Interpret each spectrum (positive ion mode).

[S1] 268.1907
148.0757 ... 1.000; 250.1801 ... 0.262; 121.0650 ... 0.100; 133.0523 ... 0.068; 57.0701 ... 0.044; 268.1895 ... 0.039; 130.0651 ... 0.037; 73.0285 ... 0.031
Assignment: Best ion formula, uncertain: C15H26NO3+. Some main peaks are unassigned, so the spectrum may be mixed. Retention 3.8 min.

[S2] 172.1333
109.1012 ... 1.000 "C8H13+ loss of CH5NO2"; 67.0543 ... 0.761 "C5H7+ loss of C4H11NO2"; 148.9771 ... 0.226; 130.9664 ... 0.139; 81.0698 ... 0.112 "C6H9+ loss of C3H9NO2"; 95.0856 ... 0.107 "C7H11+ loss of C2H7NO2"; 89.9398 ... 0.104; 155.1068 ... 0.097 "C9H15O2+ loss of NH3"; 83.0853 ... 0.095 "C6H11+ loss of C3H7NO2"; 55.0545 ... 0.095 "C4H7+ loss of C5H11NO2"; 72.0444 ... 0.078; 107.9505 ... 0.071; 71.9293 ... 0.057; 89.0706 ... 0.049; 59.0493 ... 0.046 "C3H7O+ loss of C6H11NO"; 91.0543 ... 0.041 "C7H7+ loss of C2H11NO2"; 57.0337 ... 0.040 "C3H5O+ loss of C6H13NO"; 93.0702 ... 0.040 "C7H9+ loss of C2H9NO2"; 131.9292 ... 0.038; 77.0454 ... 0.037; 57.0701 ... 0.036; 73.0474 ... 0.036; 96.9660 ... 0.034; 146.0522 ... 0.034; 83.8846 ... 0.033; 69.0701 ... 0.032; 111.0800 ... 0.032
Assignment: Likely formula C9H14O2 ([M+NH4]+, ion C9H18NO2+). Retention 4.1 min.

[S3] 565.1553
271.0595 ... 1.000 "C15H11O5+"; 89.0596 ... 0.412 "C4H9O2+"; 133.0859 ... 0.258 "C6H13O3+"; 177.1116 ... 0.098 "C8H17O4+"; 87.0441 ... 0.037; 547.3309 ... 0.035
Assignment: Tentatively Apiin, O=c1cc(-c2ccc(O)cc2)oc2cc(OC3OC(CO)C(O)C(O)C3OC3OCC(O)(CO)C3O)cc(O)c12 or a related isomer (C26H28O14, [M+H]+). Retention 4.3 min.
Ranked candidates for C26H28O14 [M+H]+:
- 0.51 Apiin, O=c1cc(-c2ccc(O)cc2)oc2cc(OC3OC(CO)C(O)C(O)C3OC3OCC(O)(CO)C3O)cc(O)c12
- 0.05 Ambocin, O=c1c(-c2ccc(O)cc2)coc2cc(OC3OC(COC4OCC(O)(CO)C4O)C(O)C(O)C3O)cc(O)c12
- 0.44 not listed

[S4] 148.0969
148.0967 ... 1.000 "C6H14NO3+ (precursor)"; 102.0913 ... 0.165 "C5H12NO+ loss of CH2O2"; 60.0810 ... 0.057 "C3H10N+ loss of C3H4O3"; 50.3172 ... 0.036; 51.1873 ... 0.034; 53.7215 ... 0.034; 58.1363 ... 0.032
Assignment: Ion formula C6H14NO3+; adduct and structure open. A better scan would help confirm this. Retention 4.3 min.

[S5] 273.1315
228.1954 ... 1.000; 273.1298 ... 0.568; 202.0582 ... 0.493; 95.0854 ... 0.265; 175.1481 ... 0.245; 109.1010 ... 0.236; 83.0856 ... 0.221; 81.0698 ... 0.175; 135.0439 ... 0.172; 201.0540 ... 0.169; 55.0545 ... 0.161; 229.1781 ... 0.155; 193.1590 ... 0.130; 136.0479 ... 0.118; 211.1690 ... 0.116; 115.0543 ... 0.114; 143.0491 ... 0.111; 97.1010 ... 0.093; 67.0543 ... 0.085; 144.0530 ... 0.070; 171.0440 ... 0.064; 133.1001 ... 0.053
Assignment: Best ion formula, uncertain: C16H18NO3+. What was isolated is the M+1 isotope of that ion. Retention 5.9 min.

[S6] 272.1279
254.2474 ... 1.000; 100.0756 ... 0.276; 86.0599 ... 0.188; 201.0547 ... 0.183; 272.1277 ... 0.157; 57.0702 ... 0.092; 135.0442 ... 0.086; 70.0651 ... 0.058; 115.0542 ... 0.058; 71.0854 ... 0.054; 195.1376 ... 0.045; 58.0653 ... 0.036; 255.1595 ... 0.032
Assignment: Ion formula C16H18NO3+; adduct and structure open. Retention 6.0 min.

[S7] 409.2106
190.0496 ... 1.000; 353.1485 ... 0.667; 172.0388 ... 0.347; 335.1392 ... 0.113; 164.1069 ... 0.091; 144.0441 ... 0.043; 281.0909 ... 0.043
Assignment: Losses from the precursor: C4H8 to 353.1485. Fragments with one fitting formula: 164.1069 C10H14NO+. Formula candidates: C24H29N2O4+ 0.10. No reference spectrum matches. Retention 6.2 min.

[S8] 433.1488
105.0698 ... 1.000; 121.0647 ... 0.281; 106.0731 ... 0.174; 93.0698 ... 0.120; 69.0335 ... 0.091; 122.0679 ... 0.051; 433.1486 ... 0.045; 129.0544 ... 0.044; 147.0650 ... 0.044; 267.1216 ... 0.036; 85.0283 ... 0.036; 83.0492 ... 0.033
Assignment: Fragments with one fitting formula: 121.0647 C8H9O+, 105.0698 C8H9+, 93.0698 C7H9+, 69.0335 C4H5O+. Formula: undetermined. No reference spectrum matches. Retention 6.3 min.

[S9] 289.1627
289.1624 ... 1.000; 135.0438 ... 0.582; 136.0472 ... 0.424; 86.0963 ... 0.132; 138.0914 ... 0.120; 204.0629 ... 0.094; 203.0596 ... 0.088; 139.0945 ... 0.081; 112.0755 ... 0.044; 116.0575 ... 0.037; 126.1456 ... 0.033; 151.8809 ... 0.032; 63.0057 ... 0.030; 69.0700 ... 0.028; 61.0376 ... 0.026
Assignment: Fragments with one fitting formula: 138.0914 C8H12NO+, 112.0755 C6H10NO+, 86.0963 C5H12N+. Possible markers: 86.0963 (leucine or isoleucine immonium). Formula: undetermined. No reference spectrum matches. Retention 6.3 min.

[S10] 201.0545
201.0548 ... 1.000 "C12H9O3+ (precursor)"; 115.0543 ... 0.438 "C9H7+ loss of C3H2O3"; 128.1434 ... 0.272; 143.0490 ... 0.218 "C10H7O+ loss of C2H2O2"; 171.0443 ... 0.098 "C11H7O2+ loss of CH2O"; 190.2317 ... 0.073; 174.9932 ... 0.070; 148.8454 ... 0.063; 57.0698 ... 0.059; 58.9511 ... 0.049
Assignment: Tentatively Piperic Acid, O=C(O)C=CC=Cc1ccc2c(c1)OCO2 (C12H10O4, [M+H-H2O]+). Retention 6.3 min.
Ranked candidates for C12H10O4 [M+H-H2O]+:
- 0.57 Piperic Acid, O=C(O)C=CC=Cc1ccc2c(c1)OCO2
- 0.07 [5-(1,3-benzodioxol-5-yl)furan-2-yl]methanol, OCc1ccc(-c2ccc3c(c2)OCO3)o1
- 0.03 7,8-dihydrobenzo[f][1,3]benzodioxole-6-carboxylic acid, O=C(O)C1=Cc2cc3c(cc2CC1)OCO3
- 0.33 not listed

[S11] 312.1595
227.0698 ... 1.000 "C14H11O3+ loss of C5H11N"; 169.0646 ... 0.953 "C12H9O+ loss of C7H13NO2"; 141.0697 ... 0.916 "C11H9+ loss of C8H13NO3"; 112.0756 ... 0.528 "C6H10NO+"; 312.1588 ... 0.469 "C19H22NO3+ (precursor)"; 69.0699 ... 0.299 "C5H9+"; 197.0595 ... 0.231 "C13H9O2+ loss of C6H13NO"; 199.0751 ... 0.202 "C13H11O2+ loss of C6H11NO"; 131.0490 ... 0.180 "C9H7O+ loss of C10H15NO2"; 86.0964 ... 0.103 "C5H12N+"; 103.0541 ... 0.095 "C8H7+"; 84.0807 ... 0.078 "C5H10N+ tetrahydropyridinium (piperidine type)"; 161.0595 ... 0.069 "C10H9O2+ loss of C9H13NO"; 164.1069 ... 0.060 "C10H14NO+ loss of C9H8O2"; 138.0910 ... 0.041 "C8H12NO+ loss of C11H10O2"; 115.0542 ... 0.031
Assignment: [M+H]+ of C19H21NO3, probably Piperettine, O=C(C=CC=CC=Cc1ccc2c(c1)OCO2)N1CCCCC1. Retention 6.7 min.
Ranked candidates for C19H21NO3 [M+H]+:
- 0.71 Piperettine, O=C(C=CC=CC=Cc1ccc2c(c1)OCO2)N1CCCCC1
- 0.29 not listed

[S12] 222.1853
222.1850 ... 1.000 "C14H24NO+ (precursor)"; 58.0653 ... 0.660 "C3H8N+ loss of C11H16O"; 119.0492 ... 0.570 "C8H7O+ loss of C6H17N"; 135.0437 ... 0.513; 178.1222 ... 0.497 "C11H16NO+ loss of C3H8"; 91.0542 ... 0.356 "C7H7+ loss of C7H17NO"; 163.0386 ... 0.237; 98.0600 ... 0.228 "C5H8NO+ loss of C9H16"; 118.0410 ... 0.208; 81.0335 ... 0.202 "C5H5O+ loss of C9H19N"; 107.0493 ... 0.124 "C7H7O+ loss of C7H17N"; 95.0491 ... 0.104 "C6H7O+ loss of C8H17N"; 151.1107 ... 0.101; 69.0699 ... 0.097 "C5H9+ loss of C9H15NO"; 60.0809 ... 0.068 "C3H10N+ loss of C11H14O"; 59.0733 ... 0.067; 81.0698 ... 0.055 "C6H9+ loss of C8H15NO"; 124.0756 ... 0.055 "C7H10NO+ loss of C7H14"; 72.0807 ... 0.053 "C4H10N+ loss of C10H14O"; 131.1045 ... 0.050; 157.8680 ... 0.050; 150.8341 ... 0.047; 88.9669 ... 0.046; 52.0013 ... 0.040; 55.0544 ... 0.039 "C4H7+ loss of C10H17NO"
Assignment: Likely the lipid FA 10:2 amide of pyrrolidine (C14H23NO, [M+H]+). Retention 7.0 min.

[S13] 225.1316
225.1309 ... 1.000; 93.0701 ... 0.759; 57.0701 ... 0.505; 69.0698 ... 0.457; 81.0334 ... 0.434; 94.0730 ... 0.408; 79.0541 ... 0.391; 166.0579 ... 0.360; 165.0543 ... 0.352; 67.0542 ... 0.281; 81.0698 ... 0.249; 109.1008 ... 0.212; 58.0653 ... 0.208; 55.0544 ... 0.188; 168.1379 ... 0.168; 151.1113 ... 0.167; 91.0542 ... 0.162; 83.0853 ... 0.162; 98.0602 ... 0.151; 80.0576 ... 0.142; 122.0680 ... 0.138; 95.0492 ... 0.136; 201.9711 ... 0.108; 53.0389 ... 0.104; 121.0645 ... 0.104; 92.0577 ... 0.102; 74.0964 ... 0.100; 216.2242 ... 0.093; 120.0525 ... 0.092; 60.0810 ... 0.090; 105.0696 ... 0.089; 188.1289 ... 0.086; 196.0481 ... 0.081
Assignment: Losses from the precursor: C3H9N to 166.0579. Fragments with one fitting formula: 109.1008 C8H13+, 105.0696 C8H9+, 98.0602 C5H8NO+, 95.0492 C6H7O+, 93.0701 C7H9+, 91.0542 C7H7+, 83.0853 C6H11+, 81.0698 C6H9+, 81.0334 C5H5O+, 79.0541 C6H7+, 74.0964 C4H12N+, 69.0698 C5H9+, 67.0542 C5H7+, 60.0810 C3H10N+, 58.0653 C3H8N+, 57.0701 C4H9+, 55.0544 C4H7+, 53.0389 C4H5+. Possible markers: 91.0542 (benzyl or tropylium). Formula: undetermined. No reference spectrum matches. Retention 7.1 min.

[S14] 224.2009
224.2005 ... 1.000 "C14H26NO+ (precursor)"; 93.0698 ... 0.621 "C7H9+ loss of C7H17NO"; 165.0545 ... 0.330; 79.0542 ... 0.222 "C6H7+ loss of C8H19NO"; 121.0648 ... 0.215 "C8H9O+ loss of C6H17N"; 57.0701 ... 0.167 "C4H9+ loss of C10H17NO"; 91.0541 ... 0.165 "C7H7+ loss of C7H19NO"; 58.0653 ... 0.143 "C3H8N+ loss of C11H18O"; 69.0699 ... 0.142 "C5H9+ loss of C9H17NO"; 81.0334 ... 0.121 "C5H5O+ loss of C9H21N"; 81.0699 ... 0.104 "C6H9+ loss of C8H17NO"; 95.0491 ... 0.102 "C6H7O+ loss of C8H19N"; 60.0811 ... 0.080 "C3H10N+ loss of C11H16O"; 119.0490 ... 0.068; 67.0543 ... 0.068 "C5H7+ loss of C9H19NO"; 168.1379 ... 0.060 "C10H18NO+ loss of C4H8"; 53.0389 ... 0.059 "C4H5+ loss of C10H21NO"; 109.1008 ... 0.052 "C8H13+ loss of C6H13NO"; 113.9636 ... 0.049; 105.0449 ... 0.048; 151.1121 ... 0.048 "C10H15O+ loss of C4H11N"; 155.9745 ... 0.046; 55.0544 ... 0.043 "C4H7+ loss of C10H19NO"; 98.0601 ... 0.041 "C5H8NO+ loss of C9H18"; 200.9718 ... 0.040; 83.0855 ... 0.039 "C6H11+ loss of C8H15NO"; 159.9692 ... 0.033; 177.9566 ... 0.030; 109.0648 ... 0.030 "C7H9O+ loss of C7H17N"; 103.0543 ... 0.027 "C8H7+ loss of C6H19NO"; 83.0491 ... 0.026 "C5H7O+ loss of C9H19N"; 123.1168 ... 0.025; 77.0384 ... 0.024; 141.9584 ... 0.024; 133.1012 ... 0.021; 70.0652 ... 0.020
Assignment: Tentatively the lipid FA 10:2 amide of isobutylamine (C14H25NO, [M+H]+). Retention 7.1 min.

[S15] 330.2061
135.0439 ... 1.000 "C8H7O2+ loss of C12H21NO"; 330.2055 ... 0.597 "C20H28NO3+ (precursor)"; 72.0807 ... 0.448 "C4H10N+"; 98.0599 ... 0.227 "C5H8NO+"; 70.0651 ... 0.109 "C4H8N+"; 55.0544 ... 0.055 "C4H7+"; 208.1694 ... 0.053 "C13H22NO+ loss of C7H6O2"; 84.0807 ... 0.042 "C5H10N+"
Assignment: Tentatively Piperamide-C9:1, O=C(CCCCCCC=Cc1ccc2c(c1)OCO2)N1CCCC1 (C20H27NO3, [M+H]+). Class: Benzodioxoles. Retention 7.1 min.
Ranked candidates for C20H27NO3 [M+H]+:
- 0.65 Piperamide-C9:1, O=C(CCCCCCC=Cc1ccc2c(c1)OCO2)N1CCCC1
- 0.35 not listed

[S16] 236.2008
236.2006 ... 1.000 "C15H26NO+ (precursor)"; 69.0699 ... 0.203 "C5H9+ loss of C10H17NO"; 81.0335 ... 0.201 "C5H5O+ loss of C10H21N"; 104.0706 ... 0.118; 151.1115 ... 0.113 "C10H15O+ loss of C5H11N"; 86.0963 ... 0.106 "C5H12N+ loss of C10H14O"; 67.0542 ... 0.083 "C5H7+ loss of C10H19NO"; 56.0497 ... 0.079 "C3H6N+ loss of C12H20O"; 95.0488 ... 0.076 "C6H7O+ loss of C9H19N"; 112.0758 ... 0.053 "C6H10NO+ loss of C9H16"; 81.0697 ... 0.047 "C6H9+ loss of C9H17NO"; 133.1034 ... 0.033; 231.7765 ... 0.029; 91.0538 ... 0.028 "C7H7+ loss of C8H19NO"
Assignment: Likely the lipid FA 10:2 amide of piperidine (C15H25NO, [M+H]+). Retention 7.4 min.

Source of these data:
Organism: Homo sapiens
MS platform: Q Exactive
Clinical group: cystic fibrosis
Study: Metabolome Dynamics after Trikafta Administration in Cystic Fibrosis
Tags: Cystic fibrosis, TRIKAFTA
